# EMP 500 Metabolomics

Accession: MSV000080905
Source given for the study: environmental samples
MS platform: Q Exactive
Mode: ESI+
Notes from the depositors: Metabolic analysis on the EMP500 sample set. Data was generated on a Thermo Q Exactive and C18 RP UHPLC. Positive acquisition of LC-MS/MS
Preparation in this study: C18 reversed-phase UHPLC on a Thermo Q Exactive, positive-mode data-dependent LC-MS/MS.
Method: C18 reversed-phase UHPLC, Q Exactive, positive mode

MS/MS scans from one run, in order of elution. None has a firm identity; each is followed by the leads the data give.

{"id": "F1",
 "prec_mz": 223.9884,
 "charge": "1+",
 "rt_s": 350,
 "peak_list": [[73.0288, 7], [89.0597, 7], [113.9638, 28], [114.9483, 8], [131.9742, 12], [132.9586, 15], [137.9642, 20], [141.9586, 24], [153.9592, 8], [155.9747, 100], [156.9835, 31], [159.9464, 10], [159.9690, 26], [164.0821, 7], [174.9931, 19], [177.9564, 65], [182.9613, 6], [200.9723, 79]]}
Likely inorganic or metal-containing ion. (p = 0.80)

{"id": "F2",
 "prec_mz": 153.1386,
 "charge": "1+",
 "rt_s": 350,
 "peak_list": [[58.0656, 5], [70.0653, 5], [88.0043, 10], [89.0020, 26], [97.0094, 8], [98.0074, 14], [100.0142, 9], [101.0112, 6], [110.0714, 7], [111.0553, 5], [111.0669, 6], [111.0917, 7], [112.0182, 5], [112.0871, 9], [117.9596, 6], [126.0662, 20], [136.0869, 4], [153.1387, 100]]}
Tentative composition C9H17N2+. A better scan would help confirm this.

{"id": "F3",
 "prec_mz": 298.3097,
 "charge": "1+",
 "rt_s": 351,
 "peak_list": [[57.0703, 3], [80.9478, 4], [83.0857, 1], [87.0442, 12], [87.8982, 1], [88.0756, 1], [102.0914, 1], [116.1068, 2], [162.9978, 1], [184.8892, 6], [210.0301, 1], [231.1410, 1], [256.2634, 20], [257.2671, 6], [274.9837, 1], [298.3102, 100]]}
Composition C19H40NO+; not identified further. A better scan would help confirm this.

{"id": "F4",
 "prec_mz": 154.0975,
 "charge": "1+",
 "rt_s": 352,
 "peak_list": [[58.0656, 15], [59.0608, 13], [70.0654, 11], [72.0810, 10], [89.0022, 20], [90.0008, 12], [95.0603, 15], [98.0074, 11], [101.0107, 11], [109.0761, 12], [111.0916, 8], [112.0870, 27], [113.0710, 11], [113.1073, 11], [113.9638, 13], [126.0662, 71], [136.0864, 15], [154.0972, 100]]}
Likely formula C7H11N3O ([M+H]+, ion C7H12N3O+). (p = 0.84).
Ranked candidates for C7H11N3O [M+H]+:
  N-Acetylhistamine, CC(=O)NCCc1c[nH]cn1 0.23
  other 0.77
Annotated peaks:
  58.0656 = C3H8N+ (C4H4N2O lost)
  59.0608 = C2H7N2+ (C5H5NO lost)
  70.0654 = C4H8N+ (C3H4N2O lost)
  72.0810 = C4H10N+ (C3H2N2O lost)
  95.0603 = C5H7N2+ (C2H5NO lost)
  109.0761 = C6H9N2+ (CH3NO lost)
  111.0916 = C6H11N2+ (HNCO lost)
  112.0870 = C5H10N3+ (C2H2O lost)
  113.0710 = C5H9N2O+ (C2H3N lost)
  126.0662 = C5H8N3O+ (C2H4 lost)
  136.0864 = C7H10N3+ (H2O lost)
  154.0972 = C7H12N3O+ precursor

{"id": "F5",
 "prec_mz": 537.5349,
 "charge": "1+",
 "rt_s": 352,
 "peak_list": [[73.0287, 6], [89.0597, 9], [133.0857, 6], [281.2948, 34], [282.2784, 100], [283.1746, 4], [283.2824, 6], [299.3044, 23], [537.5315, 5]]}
Tentatively N-[2-(hexadecanoylamino)ethyl]hexadecanamide, CCCCCCCCCCCCCCCC(=O)NCCNC(=O)CCCCCCCCCCCCCCC or a related isomer (C34H68N2O2, [M+H]+). Class: Fatty Acyls. (p = 0.69).
Ranked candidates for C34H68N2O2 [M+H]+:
  N-[2-(hexadecanoylamino)ethyl]hexadecanamide, CCCCCCCCCCCCCCCC(=O)NCCNC(=O)CCCCCCCCCCCCCCC 0.69
  2-hexyl-N-[2-(2-hexyldecanoylamino)ethyl]decanamide, CCCCCCCCC(CCCCCC)C(=O)NCCNC(=O)C(CCCCCC)CCCCCCCC 0.05
  other 0.26
Annotated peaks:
  73.0287 = C3H5O2+
  281.2948 = C18H37N2+
  282.2784 = C18H36NO+
  299.3044 = C18H39N2O+
  537.5315 = C34H69N2O2+ precursor

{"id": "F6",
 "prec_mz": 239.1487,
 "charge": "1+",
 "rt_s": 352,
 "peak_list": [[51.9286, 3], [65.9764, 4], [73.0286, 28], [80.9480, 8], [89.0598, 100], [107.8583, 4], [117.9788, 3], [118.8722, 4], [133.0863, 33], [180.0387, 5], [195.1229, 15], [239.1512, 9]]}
[M+H]+ of C10H22O6, probably pentaethylene glycol, OCCOCCOCCOCCOCCO. Class: Organooxygen compounds. (p = 0.86).
Ranked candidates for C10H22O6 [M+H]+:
  pentaethylene glycol, OCCOCCOCCOCCOCCO 0.86
  other 0.14
Annotated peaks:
  73.0286 = C3H5O2+ (C7H18O4 lost)
  89.0598 = C4H9O2+ (C6H14O4 lost)
  133.0863 = C6H13O3+ (C4H10O3 lost)
  195.1229 = C8H19O5+ (C2H4O lost)
  239.1512 = C10H23O6+ precursor

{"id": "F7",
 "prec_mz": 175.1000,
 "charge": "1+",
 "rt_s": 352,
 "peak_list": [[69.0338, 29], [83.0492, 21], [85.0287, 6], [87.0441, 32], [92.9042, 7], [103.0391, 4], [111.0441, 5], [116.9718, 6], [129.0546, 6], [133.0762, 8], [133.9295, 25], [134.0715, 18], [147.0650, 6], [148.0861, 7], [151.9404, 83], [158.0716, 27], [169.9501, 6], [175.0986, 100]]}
No formula scored well. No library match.

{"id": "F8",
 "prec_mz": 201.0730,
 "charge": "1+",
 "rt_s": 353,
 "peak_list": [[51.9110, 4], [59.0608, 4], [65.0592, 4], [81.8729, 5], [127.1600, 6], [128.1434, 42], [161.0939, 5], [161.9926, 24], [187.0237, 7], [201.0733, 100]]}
Likely inorganic or metal-containing ion. A better scan would help confirm this. (p = 0.78)
